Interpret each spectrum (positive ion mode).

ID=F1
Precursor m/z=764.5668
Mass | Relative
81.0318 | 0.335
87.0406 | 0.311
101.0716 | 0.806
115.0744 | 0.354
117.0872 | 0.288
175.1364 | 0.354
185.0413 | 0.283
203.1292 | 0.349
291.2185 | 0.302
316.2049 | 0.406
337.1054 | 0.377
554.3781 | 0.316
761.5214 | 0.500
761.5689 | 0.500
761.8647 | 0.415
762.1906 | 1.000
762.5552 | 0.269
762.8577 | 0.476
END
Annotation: Tentative composition C42H79NNaO9+. This ion alone may not settle the call. Elutes at 9.0 min.

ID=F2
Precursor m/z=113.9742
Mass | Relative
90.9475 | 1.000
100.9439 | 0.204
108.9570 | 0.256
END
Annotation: Reads as inorganic or metal-containing ion. Elutes at 12.1 min.

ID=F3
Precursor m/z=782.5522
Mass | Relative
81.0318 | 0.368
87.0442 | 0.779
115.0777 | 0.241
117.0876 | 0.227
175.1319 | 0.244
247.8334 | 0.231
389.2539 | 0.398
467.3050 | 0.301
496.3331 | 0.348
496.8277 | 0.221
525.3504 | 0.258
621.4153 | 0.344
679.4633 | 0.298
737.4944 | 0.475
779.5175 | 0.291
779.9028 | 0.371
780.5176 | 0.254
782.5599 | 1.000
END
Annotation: Losses from the precursor: C2H7N to 737.4944. By mass alone: 87.0442 C4H7O2+. No confident formula. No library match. Elutes at 9.8 min.

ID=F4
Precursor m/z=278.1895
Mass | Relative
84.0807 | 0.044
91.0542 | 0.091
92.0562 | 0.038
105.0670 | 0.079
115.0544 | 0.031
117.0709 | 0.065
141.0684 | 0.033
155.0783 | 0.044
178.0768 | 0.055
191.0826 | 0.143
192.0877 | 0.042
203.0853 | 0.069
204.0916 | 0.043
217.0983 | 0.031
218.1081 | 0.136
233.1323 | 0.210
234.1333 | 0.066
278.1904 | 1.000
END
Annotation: The ion is C20H24N+. A better scan would help confirm this. Elutes at 4.0 min.

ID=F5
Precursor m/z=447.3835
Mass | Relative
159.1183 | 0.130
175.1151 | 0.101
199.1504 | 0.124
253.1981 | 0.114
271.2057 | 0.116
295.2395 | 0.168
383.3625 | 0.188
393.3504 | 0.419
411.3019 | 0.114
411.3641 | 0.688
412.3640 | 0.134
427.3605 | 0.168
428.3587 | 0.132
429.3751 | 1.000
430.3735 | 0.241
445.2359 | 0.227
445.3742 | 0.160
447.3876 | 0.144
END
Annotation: Tentative composition C29H51O3+. Elutes at 7.5 min.

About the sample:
Organism or sample type: Homo sapiens
Acquired on: maXis
Preparation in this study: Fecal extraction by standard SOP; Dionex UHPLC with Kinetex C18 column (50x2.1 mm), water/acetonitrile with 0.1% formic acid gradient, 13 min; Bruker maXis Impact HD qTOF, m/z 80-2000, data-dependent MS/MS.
Material: feces
Data set: Danone fermentation study
Keywords: fecal, fermentation, fermented foods
